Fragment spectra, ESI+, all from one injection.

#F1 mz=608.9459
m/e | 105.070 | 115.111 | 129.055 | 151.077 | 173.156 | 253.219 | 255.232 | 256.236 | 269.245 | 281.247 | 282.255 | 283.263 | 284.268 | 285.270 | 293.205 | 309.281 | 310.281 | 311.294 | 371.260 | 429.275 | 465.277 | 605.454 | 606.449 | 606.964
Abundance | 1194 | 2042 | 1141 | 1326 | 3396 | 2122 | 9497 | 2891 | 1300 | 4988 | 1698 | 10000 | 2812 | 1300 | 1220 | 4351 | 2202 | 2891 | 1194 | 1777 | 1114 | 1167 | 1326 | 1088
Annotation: Low-mass fragments fit 129.055 C6H9O3+, 105.070 C8H9+. Observed at 8.5 min.

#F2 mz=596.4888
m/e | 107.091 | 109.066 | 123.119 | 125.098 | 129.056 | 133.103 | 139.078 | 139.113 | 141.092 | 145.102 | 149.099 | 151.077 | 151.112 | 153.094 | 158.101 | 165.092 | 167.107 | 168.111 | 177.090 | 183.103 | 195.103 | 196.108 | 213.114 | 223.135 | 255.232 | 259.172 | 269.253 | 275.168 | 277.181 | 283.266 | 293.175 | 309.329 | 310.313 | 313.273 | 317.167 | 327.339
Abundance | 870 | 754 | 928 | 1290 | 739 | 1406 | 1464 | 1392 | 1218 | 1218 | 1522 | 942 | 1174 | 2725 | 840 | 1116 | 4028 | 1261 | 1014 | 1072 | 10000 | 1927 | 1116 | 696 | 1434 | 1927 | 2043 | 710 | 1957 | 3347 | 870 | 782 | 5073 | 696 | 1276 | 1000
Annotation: The ion is C35H66NO6+. A better scan would help confirm this. Observed at 9.0 min.

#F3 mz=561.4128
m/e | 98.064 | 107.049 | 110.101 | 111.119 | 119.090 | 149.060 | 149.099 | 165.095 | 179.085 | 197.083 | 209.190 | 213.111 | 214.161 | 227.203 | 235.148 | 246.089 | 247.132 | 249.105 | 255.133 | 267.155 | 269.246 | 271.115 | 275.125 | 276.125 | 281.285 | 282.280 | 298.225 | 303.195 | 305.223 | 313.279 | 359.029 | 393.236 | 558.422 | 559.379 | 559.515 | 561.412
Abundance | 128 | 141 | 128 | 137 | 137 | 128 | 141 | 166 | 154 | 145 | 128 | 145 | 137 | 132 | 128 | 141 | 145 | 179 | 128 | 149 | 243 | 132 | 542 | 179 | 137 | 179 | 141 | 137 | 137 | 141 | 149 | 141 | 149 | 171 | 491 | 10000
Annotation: Best ion formula, uncertain: C32H58NaO6+. Another ion of the same compound would help confirm this. Observed at 8.9 min.

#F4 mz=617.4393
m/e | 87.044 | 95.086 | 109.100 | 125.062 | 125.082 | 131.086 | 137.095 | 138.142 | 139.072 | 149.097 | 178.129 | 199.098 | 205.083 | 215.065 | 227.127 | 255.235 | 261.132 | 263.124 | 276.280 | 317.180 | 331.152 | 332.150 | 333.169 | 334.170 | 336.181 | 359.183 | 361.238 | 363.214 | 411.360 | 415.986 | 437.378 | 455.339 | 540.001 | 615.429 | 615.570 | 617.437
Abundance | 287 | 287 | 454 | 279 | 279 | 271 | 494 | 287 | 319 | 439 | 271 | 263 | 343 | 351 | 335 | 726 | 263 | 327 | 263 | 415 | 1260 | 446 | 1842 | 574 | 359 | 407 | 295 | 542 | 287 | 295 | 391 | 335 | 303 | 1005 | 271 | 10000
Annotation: Mass differences fit C6H12O6 to 437.378. Low-mass fragments fit 131.086 C10H11+, 95.086 C7H11+, 87.044 C4H7O2+. Observed at 8.8 min.

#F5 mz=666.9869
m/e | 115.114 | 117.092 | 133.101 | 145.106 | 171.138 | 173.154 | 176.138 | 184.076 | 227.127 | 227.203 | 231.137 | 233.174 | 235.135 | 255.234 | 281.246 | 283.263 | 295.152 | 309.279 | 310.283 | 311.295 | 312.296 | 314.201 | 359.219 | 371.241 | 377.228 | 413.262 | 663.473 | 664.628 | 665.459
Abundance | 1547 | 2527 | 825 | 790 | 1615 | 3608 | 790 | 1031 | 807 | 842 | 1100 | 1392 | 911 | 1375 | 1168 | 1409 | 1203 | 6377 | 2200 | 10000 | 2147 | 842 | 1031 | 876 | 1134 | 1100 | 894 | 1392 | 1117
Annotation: Low-mass fragments fit 173.154 C10H21O2+, 133.101 C10H13+, 117.092 C6H13O2+. Observed at 8.8 min.

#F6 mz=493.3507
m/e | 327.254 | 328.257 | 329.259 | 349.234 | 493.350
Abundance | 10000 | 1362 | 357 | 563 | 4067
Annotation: Assigned ions: 349.234 C19H34NaO4+, 327.254 C19H35O4+. Best ion formula, uncertain: C27H50NaO6+. Observed at 8.7 min.

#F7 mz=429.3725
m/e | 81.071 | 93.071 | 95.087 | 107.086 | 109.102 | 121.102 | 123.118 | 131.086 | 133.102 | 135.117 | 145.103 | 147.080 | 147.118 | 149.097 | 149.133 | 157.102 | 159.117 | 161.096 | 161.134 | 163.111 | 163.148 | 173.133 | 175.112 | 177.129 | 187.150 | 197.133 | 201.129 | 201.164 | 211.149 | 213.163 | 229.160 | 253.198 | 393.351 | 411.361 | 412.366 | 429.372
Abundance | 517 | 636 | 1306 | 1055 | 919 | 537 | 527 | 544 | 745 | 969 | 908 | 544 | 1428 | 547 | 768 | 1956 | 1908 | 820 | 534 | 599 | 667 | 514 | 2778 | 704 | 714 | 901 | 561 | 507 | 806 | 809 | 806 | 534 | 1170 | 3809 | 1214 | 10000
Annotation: Peaks explained: 411.361 C29H47O+, 175.112 C12H15O+, 157.102 C12H13+. [M+H]+ of C29H48O2; a weak lead is CCC(CCC(C)C1CCC2C3C(=O)C=C4CC(O)CCC4(C)C3CCC12C)C(C)C or something close to it. Likely class: Steroids and steroid derivatives. Observed at 8.5 min.
Ranked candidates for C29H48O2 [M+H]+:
  CCC(CCC(C)C1CCC2C3C(=O)C=C4CC(O)CCC4(C)C3CCC12C)C(C)C (0.24)
  6alpha-hydroxystigmast-4-en-3-one, CCC(CCC(C)C1CCC2C3CC(O)C4=CC(=O)CCC4(C)C3CCC12C)C(C)C (0.10)
  CCC(CCC(C)C1CCC2C3C(C=O)=C4CC(O)CCC4(C)C3CCC12C)C(C)C (0.05)
  not listed (0.61)

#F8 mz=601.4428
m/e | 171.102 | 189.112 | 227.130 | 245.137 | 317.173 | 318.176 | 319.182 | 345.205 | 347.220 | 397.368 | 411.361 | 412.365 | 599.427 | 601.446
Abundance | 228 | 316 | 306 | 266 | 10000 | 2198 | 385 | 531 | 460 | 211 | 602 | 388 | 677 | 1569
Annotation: Best ion formula, uncertain: C37H61O6+. A better scan would help confirm this. Observed at 9.0 min.

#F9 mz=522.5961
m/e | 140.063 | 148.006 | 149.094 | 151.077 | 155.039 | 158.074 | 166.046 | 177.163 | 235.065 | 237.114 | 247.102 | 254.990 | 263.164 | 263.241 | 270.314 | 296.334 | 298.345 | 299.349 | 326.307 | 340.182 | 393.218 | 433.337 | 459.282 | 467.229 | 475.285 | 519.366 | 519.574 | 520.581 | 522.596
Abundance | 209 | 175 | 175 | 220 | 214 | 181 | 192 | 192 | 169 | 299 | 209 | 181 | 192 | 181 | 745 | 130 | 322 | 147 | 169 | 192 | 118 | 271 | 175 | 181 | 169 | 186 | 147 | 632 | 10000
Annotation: Fragments: 298.345 C20H44N+, 270.314 C18H40N+. The ion is C36H76N+. Observed at 8.5 min.

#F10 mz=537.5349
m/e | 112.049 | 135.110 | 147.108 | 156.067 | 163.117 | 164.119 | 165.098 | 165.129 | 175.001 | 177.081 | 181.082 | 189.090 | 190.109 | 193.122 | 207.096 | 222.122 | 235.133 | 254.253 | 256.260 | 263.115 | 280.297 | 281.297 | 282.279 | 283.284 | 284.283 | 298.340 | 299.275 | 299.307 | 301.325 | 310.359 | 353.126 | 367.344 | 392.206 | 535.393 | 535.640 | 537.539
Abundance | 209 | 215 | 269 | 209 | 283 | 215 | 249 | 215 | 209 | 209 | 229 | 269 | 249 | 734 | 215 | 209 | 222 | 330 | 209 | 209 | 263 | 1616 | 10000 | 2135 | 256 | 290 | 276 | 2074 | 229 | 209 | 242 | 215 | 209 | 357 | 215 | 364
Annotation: Fragments: 299.307 C18H39N2O+, 282.279 C18H36NO+, 193.122 C12H17O2+. [M+H]+ of C34H68N2O2; a weak lead is N-[2-(hexadecanoylamino)ethyl]hexadecanamide, CCCCCCCCCCCCCCCC(=O)NCCNC(=O)CCCCCCCCCCCCCCC or something close to it. Likely class: Fatty Acyls. Observed at 8.7 min.
Ranked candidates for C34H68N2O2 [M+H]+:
  N-[2-(hexadecanoylamino)ethyl]hexadecanamide, CCCCCCCCCCCCCCCC(=O)NCCNC(=O)CCCCCCCCCCCCCCC (0.69)
  not listed (0.31)

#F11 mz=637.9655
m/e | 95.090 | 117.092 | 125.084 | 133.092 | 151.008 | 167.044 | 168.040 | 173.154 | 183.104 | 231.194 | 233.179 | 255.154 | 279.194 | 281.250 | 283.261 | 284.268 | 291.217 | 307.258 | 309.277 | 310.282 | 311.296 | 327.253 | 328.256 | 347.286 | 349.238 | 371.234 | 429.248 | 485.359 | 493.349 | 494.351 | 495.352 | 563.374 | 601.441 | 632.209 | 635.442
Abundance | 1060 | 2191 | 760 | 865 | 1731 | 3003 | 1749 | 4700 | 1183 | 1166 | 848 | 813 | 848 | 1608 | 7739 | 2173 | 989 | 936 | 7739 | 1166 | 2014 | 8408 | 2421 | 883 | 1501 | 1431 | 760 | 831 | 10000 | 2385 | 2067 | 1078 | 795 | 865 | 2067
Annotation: Low-mass fragments fit 168.040 C6H6N3O3+, 117.092 C6H13O2+. Observed at 8.7 min.

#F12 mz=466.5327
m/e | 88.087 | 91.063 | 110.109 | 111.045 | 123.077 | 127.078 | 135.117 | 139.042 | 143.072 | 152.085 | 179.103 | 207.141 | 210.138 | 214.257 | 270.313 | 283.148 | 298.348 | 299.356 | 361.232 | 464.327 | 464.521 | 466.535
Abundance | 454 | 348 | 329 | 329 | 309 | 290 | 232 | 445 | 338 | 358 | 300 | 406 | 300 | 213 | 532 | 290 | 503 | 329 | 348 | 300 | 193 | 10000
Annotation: Best ion formula, uncertain: C32H68N+. A better scan would help confirm this. Observed at 8.8 min.

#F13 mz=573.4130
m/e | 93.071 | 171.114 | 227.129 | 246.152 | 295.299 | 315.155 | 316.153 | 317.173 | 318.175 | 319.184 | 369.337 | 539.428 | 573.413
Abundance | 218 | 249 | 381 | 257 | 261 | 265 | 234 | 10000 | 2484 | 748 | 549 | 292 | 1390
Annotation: Likely formula C33H58O6 ([M+Na]+, ion C33H58NaO6+). Observed at 8.6 min.

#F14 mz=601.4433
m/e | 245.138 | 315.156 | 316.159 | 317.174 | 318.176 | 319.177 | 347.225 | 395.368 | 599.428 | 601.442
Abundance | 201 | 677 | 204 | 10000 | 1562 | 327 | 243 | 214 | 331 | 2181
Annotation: Best ion formula, uncertain: C37H61O6+. A better scan would help confirm this. Observed at 9.0 min.

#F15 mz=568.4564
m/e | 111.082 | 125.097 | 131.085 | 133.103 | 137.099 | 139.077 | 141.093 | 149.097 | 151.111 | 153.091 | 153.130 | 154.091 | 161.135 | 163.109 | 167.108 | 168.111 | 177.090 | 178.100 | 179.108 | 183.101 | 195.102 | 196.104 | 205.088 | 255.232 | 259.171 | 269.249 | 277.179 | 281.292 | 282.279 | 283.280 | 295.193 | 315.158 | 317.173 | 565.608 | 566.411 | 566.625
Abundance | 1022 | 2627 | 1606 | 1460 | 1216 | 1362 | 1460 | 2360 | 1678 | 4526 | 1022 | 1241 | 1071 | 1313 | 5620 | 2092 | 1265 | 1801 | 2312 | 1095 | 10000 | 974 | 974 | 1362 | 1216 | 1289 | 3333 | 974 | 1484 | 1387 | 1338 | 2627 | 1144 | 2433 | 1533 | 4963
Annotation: Best ion formula, uncertain: C33H62NO6+. A better scan would help confirm this. Observed at 8.6 min.

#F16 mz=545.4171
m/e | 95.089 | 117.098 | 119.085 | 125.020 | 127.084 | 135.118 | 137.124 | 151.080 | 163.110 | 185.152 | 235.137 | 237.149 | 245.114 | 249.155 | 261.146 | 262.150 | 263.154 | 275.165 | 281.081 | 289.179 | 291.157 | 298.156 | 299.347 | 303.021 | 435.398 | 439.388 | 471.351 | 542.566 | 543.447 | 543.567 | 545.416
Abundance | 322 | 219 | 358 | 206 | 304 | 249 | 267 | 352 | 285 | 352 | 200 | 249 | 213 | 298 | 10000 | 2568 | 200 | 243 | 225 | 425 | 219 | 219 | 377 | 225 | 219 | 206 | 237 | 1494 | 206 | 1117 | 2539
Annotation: Best ion formula, uncertain: C32H58NaO5+. Observed at 8.8 min.

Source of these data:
Species: Homo sapiens
MS platform: maXis
Method: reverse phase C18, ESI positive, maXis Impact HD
Extract: methanol 100%
Time: lab visit
Material: face skin swab
Treatment: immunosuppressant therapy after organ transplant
Side: Right
Clinical group: transplant recipients, chronic illness
Project: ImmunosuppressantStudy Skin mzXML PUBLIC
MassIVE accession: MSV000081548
